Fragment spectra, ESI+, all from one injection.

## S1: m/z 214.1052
214.1054 999 C8H17NNaO4+ precursor
109.0650 394 C7H9O+
88.0758 242 C4H10NO+
107.0856 237 C8H11+
99.0442 222 C5H7O2+
123.0807 188 C8H11O+ (H6NNaO3 lost)
97.0648 146 C6H9O+
93.0699 136 C7H9+
72.0811 135 C4H10N+
95.0856 132 C7H11+
137.0963 128
154.1228 102
139.0756 100 C8H11O2+ (H6NNaO2 lost)
183.1020 98
155.1069 93
158.9279 85
153.0913 83
169.0977 82
ID: Ion formula probably C8H17NNaO4+. This ion alone may not settle the call. Retention 140 s.

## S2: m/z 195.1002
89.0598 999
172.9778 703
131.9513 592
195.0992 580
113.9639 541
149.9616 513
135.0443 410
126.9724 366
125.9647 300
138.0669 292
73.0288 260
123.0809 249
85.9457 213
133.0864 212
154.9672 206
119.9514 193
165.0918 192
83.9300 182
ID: By mass alone: 133.0864 C6H13O3+, 123.0809 C8H11O+, 89.0598 C4H9O2+, 73.0288 C3H5O2+. Commonly read as 133.0864 (polyethylene glycol unit), 89.0598 (polyethylene glycol unit), though other structures fit. Retention 141 s.

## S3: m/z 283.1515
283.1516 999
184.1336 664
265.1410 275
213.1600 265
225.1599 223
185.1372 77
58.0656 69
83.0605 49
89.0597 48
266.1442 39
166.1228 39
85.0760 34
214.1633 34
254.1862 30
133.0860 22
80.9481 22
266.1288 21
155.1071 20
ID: Ion formula probably C13H24NaO5+. This scan alone may not settle the call. Retention 142 s.

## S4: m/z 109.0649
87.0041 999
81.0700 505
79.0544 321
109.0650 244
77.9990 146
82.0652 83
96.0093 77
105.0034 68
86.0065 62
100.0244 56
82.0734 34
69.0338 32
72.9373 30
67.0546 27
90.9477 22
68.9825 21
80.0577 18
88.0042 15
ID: Composition C7H9O+; not identified further. Possibly formed in the source. Some main peaks are unassigned, so the spectrum may be mixed. Retention 143 s.

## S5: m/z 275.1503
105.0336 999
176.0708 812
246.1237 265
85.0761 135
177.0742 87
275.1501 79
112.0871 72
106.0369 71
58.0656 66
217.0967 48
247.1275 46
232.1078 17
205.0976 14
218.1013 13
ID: Candidate ion formulas, none certain: C14H19N4O2+, score 0.88. If right, neutral C14H18N4O2, [M+H]+. If C14H19N4O2+: assigned ions: 246.1237 C13H16N3O2+, 217.0967 C12H13N2O2+, 176.0708 C10H10NO2+, 112.0871 C5H10N3+, 105.0336 C7H5O+, 85.0761 C4H9N2+, 58.0656 C3H8N+. Retention 143 s.

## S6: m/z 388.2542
89.0598 999 C4H9O2+ (*CCOCCO)
133.0863 598 C6H13O3+ (*CCOCCOCCO)
177.1122 169 C8H17O4+ (*CCOCCOCCOCCO)
371.2280 107 C16H35O9+ (NH3 lost)
239.1254 49
134.0897 39
291.8748 37
372.2312 36
87.0443 33
301.0952 30
221.1389 28
342.0302 26
140.8261 26
87.9577 22
91.8892 22
90.0631 21
ID: Likely Octaethylene glycol, OCCOCCOCCOCCOCCOCCOCCOCCO (C16H34O9, [M+NH4]+). Retention 144 s.
Ranked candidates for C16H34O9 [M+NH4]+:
- Octaethylene glycol, OCCOCCOCCOCCOCCOCCOCCOCCO: 89%
- other: 11%

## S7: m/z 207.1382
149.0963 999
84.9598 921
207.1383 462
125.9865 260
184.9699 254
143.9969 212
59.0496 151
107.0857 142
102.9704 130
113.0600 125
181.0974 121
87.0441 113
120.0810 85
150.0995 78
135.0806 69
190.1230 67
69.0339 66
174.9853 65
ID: Composition C13H19O2+; not identified further. This scan alone may not settle the call. Retention 144 s.

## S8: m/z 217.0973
95.0604 999 C5H7N2+
217.0972 327 C12H13N2O2+ precursor
183.1019 136
80.9480 80
96.0638 61
155.1070 60
97.0648 37
90.9767 36
165.0911 32
99.0441 30
93.0699 30
189.0661 29
123.0804 28
82.9451 25
172.9524 23
151.0755 22
193.8729 17
184.1049 17
ID: Ion formula probably C12H13N2O2+. Retention 144 s.

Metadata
Sample: blank or medium control
